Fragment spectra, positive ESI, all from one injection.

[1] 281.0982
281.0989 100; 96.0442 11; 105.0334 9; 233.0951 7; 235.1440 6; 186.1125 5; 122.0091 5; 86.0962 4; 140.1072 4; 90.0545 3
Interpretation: Ranked ion formulas (unconfirmed): C10H21N2O3S2+ 0.69. Top candidate: [M+H]+ of C10H20N2O3S2. If C10H21N2O3S2+: fragment formulas: 233.0951 C9H17N2O3S+, 186.1125 C9H16NO3+, 140.1072 C8H14NO+, 122.0091 C3H8NS2+, 105.0334 C7H5O+, 96.0442 C5H6NO+, 90.0545 C3H8NO2+, 86.0962 C5H12N+. Precursor loses CH4S to 233.0951. Eluted at 9.2 min.

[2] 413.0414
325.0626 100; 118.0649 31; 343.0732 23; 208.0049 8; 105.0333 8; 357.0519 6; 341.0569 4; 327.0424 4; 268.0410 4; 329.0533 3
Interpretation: Reads as iron adduct ion (FeC18H17N2O6+). Estimated probability 0.65. Eluted at 9.4 min.

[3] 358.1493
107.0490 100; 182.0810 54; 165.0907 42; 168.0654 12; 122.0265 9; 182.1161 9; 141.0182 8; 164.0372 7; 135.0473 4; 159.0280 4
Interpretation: Ion formula probably C16H24NO8+. This ion alone may not settle the call. Estimated probability 0.80. Eluted at 9.4 min.
Assigned peaks: m/z 107.0490 C7H7O+ | m/z 141.0182 C6H5O4+ | m/z 159.0280 C6H7O5+ (C10H17NO3 lost) | m/z 165.0907 C10H13O2+ (C6H11NO6 lost) | m/z 168.0654 C8H10NO3+ (C8H14O5 lost) | m/z 182.0810 C9H12NO3+ (C7H12O5 lost)

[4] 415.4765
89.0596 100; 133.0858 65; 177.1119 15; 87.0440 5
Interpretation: Fragments with one fitting formula: 133.0858 C6H13O3+, 89.0596 C4H9O2+. Possible markers: 133.0858 (polyethylene glycol unit), 89.0596 (polyethylene glycol unit). Eluted at 9.3 min.

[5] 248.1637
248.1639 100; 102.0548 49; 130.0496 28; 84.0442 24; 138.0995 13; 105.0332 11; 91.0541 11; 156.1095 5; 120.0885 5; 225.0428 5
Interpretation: Ion formula probably C15H22NO2+. Estimated probability 0.82. Eluted at 9.5 min.
Assigned peaks: m/z 84.0442 C4H6NO+ (C11H16O lost) | m/z 91.0541 C7H7+ (C8H15NO2 lost) | m/z 102.0548 C4H8NO2+ (C11H14 lost) | m/z 105.0332 C7H5O+ (C8H17NO lost) | m/z 248.1639 C15H22NO2+ precursor

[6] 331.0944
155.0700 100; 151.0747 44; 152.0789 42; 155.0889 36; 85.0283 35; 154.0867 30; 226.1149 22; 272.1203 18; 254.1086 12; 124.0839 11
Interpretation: Ranked ion formulas (unconfirmed): C13H19N2O6S+ 0.13. Fragments with one fitting formula: 155.0700 C8H11O3+, 85.0283 C4H5O2+. Eluted at 9.3 min.

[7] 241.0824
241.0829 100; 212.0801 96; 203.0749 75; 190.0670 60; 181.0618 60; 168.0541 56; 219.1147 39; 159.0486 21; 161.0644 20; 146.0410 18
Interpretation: Precursor loses C2H4O2 to 181.0618. Eluted at 9.5 min.

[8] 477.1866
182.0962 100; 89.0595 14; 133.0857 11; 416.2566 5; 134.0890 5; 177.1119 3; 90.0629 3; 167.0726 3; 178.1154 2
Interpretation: Ranked ion formulas (unconfirmed): C23H29N2O9+ 0.22. Fragments with one fitting formula: 133.0857 C6H13O3+, 89.0595 C4H9O2+. Eluted at 9.3 min.

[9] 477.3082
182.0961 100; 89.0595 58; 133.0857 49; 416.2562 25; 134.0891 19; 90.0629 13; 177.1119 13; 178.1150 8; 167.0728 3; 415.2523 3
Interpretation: Fragments with one fitting formula: 133.0857 C6H13O3+, 89.0595 C4H9O2+. Possible markers: 133.0857 (polyethylene glycol unit), 89.0595 (polyethylene glycol unit). Eluted at 9.3 min.

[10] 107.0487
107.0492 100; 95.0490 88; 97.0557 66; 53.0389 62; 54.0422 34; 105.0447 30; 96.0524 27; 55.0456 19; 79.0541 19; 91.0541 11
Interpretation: Precursor loses CO to 79.0541. Fragments with one fitting formula: 91.0541 C7H7+, 79.0541 C6H7+, 53.0389 C4H5+. Eluted at 9.4 min.

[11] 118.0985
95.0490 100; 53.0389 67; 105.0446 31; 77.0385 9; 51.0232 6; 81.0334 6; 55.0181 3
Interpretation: No confident match or formula. Eluted at 9.4 min.

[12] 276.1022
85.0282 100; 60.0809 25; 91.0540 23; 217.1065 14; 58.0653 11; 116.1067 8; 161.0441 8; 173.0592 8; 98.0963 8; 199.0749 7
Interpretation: Ranked ion formulas (unconfirmed): C15H15FNO3+ 0.63; C18H14NO2+ 0.10. Top candidate: [M+H]+ of C15H14FNO3. If C15H15FNO3+: fragments: 199.0749 C13H11O2+, 173.0592 C11H9O2+, 91.0540 C7H7+, 85.0282 C4H5O2+, 60.0809 C3H10N+, 58.0653 C3H8N+. Eluted at 9.3 min.

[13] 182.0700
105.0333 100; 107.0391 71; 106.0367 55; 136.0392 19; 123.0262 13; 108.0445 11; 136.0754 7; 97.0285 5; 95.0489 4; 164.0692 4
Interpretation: Precursor loses C2H5NO2 to 107.0391. Fragments with one fitting formula: 136.0754 C8H10NO+. Eluted at 9.4 min.

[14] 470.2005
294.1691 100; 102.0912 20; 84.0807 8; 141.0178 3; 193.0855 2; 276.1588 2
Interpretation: Ion formula probably C22H32NO10+. Estimated probability 0.66. Eluted at 9.4 min.
Assigned peaks: m/z 84.0807 C5H10N+ | m/z 102.0912 C5H12NO+ | m/z 294.1691 C16H24NO4+ (C6H8O6 lost)

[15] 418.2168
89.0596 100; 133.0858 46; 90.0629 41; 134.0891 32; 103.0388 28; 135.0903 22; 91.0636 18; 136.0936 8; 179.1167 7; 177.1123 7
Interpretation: Fragments with one fitting formula: 133.0858 C6H13O3+, 103.0388 C4H7O3+, 89.0596 C4H9O2+. Possible markers: 133.0858 (polyethylene glycol unit), 89.0596 (polyethylene glycol unit). Eluted at 9.3 min.

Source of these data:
Organism: Homo sapiens
Method: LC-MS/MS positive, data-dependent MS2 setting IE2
Treatment: nonsmokers
Material: urine
Project: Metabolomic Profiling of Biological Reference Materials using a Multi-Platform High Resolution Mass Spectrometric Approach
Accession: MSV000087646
